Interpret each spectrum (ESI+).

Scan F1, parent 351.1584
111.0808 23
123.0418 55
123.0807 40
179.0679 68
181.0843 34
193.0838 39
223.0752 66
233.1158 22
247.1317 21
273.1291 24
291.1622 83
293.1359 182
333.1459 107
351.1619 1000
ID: Small ions: 111.0808 C7H11O+. RT = 386 s

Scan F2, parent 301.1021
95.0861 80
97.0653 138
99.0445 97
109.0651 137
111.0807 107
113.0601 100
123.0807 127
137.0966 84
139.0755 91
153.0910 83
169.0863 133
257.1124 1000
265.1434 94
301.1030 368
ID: Precursor loses CO2 to 257.1124. Small ions: 113.0601 C6H9O2+, 111.0807 C7H11O+, 109.0651 C7H9O+, 99.0445 C5H7O2+, 97.0653 C6H9O+, 95.0861 C7H11+. RT = 389 s

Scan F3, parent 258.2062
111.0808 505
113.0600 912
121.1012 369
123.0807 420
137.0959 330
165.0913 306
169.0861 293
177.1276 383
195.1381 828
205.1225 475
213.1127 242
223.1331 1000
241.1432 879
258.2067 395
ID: Small ions: 113.0600 C6H9O2+, 111.0808 C7H11O+. RT = 402 s

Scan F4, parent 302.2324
101.0601 107 C5H9O2+
109.0651 200 C7H9O+
121.1014 250
123.0806 1000
137.0961 141
165.0911 114 C10H13O2+
169.0860 336
181.1222 256
183.1016 163
209.1171 166
221.1535 140 C14H21O2+ loss of C2H11NO2
225.1121 147
239.1640 204 C14H23O3+ loss of C2H9NO
267.1591 115
ID: Tentative composition C16H32NO4+. RT = 403 s

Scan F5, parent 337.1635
123.0418 56
123.0806 31
181.0839 37
221.1150 75
227.1431 116 C16H19O+
245.1536 1000 C16H21O2+ loss of C2H4O4
261.1463 56
273.1484 171 C17H21O3+ loss of CH2O2 + H2O
277.1412 47
279.1566 226
301.1433 161 C18H21O4+ loss of 2 H2O
319.1529 43
319.1888 40
337.1613 266
ID: C18H25O6+; most likely C18H24O6 as [M+H]+. No structure assigned. A better scan would help confirm this. RT = 405 s.
Chance of each structure for C18H24O6 [M+H]+: 16% Dihydrotetrodecamycin, CC1OC(=O)C2=C1OC1C(O)C3(O)CCCCC3C(C)(C2=O)C1C | 5% CC1C2OC(=O)C3C(=O)C(C)(O)OC2C2CCCCC2C1(C)C3=O | 79% not listed

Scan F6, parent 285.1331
95.0860 218 C7H11+
109.0651 213 C7H9O+
121.1014 227
123.0806 399
137.0961 257
145.1011 217 C11H13+
149.0961 286 C10H13O+
165.0910 1000 C10H13O2+
167.0703 348 C9H11O3+
189.0910 261 C12H13O2+ loss of C2H8O4
191.1066 779 C12H15O2+ loss of C2H6O4
207.1017 220 C12H15O3+ loss of C2H6O3
211.0964 220 C11H15O4+ loss of C3H6O2
235.0964 260 C13H15O4+ loss of CH6O2
ID: C14H21O6+; most likely C14H20O6 as [M+H]+. No structure assigned. RT = 411 s

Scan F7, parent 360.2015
97.0652 726 C6H9O+
99.0445 322 C5H7O2+
107.0859 168 C8H11+
109.0651 180 C7H9O+
111.0809 167 C7H11O+
123.0806 449
125.0599 257 C7H9O2+
141.0909 208 C8H13O2+
165.0910 1000 C10H13O2+
167.1064 198 C10H15O2+
211.0963 235 C11H15O4+
213.1123 168 C11H17O4+
289.1440 332 C17H21O4+ loss of H9NO3
325.1643 264
ID: C17H30NO7+; most likely C17H26O7 as [M+NH4]+. No structure assigned. RT = 424 s

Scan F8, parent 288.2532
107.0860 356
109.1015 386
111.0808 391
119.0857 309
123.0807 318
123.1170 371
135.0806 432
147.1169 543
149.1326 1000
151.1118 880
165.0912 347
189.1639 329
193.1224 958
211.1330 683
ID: Unknown. RT = 434 s

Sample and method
MS platform: Q Exactive
Run type: blank
Method: positive mode
Dataset: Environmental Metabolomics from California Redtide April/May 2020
